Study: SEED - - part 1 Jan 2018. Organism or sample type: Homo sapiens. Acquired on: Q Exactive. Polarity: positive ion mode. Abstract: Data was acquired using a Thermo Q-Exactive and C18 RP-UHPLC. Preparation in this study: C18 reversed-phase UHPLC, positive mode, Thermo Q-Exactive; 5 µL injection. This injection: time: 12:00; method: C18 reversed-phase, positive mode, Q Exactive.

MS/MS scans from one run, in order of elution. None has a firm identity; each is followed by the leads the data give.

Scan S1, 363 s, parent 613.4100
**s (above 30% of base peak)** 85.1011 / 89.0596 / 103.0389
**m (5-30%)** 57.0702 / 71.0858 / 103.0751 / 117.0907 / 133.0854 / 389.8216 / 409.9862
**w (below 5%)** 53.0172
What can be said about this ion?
Formula candidates: C37H57O7+ (85% of fragment height). The first would be C37H56O7 as [M+H]+. Under C37H57O7+: fragment formulas: 117.0907 C6H13O2+, 103.0751 C5H11O2+, 103.0389 C4H7O3+, 85.1011 C6H13+, 71.0858 C5H11+, 57.0702 C4H9+.

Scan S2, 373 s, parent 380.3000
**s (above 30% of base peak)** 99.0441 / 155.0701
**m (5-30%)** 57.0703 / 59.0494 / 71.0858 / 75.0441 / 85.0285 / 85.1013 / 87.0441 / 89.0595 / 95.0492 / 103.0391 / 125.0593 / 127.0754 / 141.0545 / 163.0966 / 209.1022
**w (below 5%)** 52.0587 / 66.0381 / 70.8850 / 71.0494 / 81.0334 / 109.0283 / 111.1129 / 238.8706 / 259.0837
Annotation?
Ion C19H42NO6+, likely [M+NH4]+ of C19H38O6; structure open. Estimated probability 0.78.
Peak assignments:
- 209.1022 = C8H17O6+ (loss of C11H25N)
- 163.0966 = C7H15O4+
- 155.0701 = C8H11O3+
- 141.0545 = C7H9O3+
- 127.0754 = C7H11O2+
- 125.0593 = C7H9O2+
- 103.0391 = C4H7O3+
- 99.0441 = C5H7O2+
- 95.0492 = C6H7O+
- 89.0595 = C4H9O2+
- 87.0441 = C4H7O2+
- 85.1013 = C6H13+
- 85.0285 = C4H5O2+
- 81.0334 = C5H5O+
- 75.0441 = C3H7O2+
- 71.0858 = C5H11+
- 71.0494 = C4H7O+
- 59.0494 = C3H7O+
- 57.0703 = C4H9+

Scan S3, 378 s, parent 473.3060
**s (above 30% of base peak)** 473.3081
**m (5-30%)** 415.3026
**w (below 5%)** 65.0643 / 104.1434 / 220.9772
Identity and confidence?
Tentative composition C23H46NaO8+. This ion alone may not settle the call. Estimated probability 0.66.
Peak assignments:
- 473.3081 = C23H46NaO8+ precursor
- 415.3026 = C21H44NaO6+ (loss of C2H2O2)

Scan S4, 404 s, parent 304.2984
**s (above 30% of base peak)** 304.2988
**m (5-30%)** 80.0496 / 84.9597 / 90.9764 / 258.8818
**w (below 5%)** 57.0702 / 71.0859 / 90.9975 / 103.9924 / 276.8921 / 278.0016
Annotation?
Likely Cetylpyridinium, CCCCCCCCCCCCCCCC[n+]1ccccc1 or a close isomer (C21H38N, [M]+). Likely class: Pyridines and derivatives. Estimated probability 0.76.
Ranked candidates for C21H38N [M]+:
- Cetylpyridinium, CCCCCCCCCCCCCCCC[n+]1ccccc1 (0.76)
- something else (0.24)
Peak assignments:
- 304.2988 = C21H38N+ precursor
- 80.0496 = C5H6N+
- 71.0859 = C5H11+
- 57.0702 = C4H9+

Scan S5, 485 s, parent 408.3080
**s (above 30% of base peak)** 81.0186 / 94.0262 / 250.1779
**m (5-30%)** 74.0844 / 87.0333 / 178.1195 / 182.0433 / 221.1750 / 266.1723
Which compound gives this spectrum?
Formula candidates: C22H43NNaO4+ (81% of fragment height).
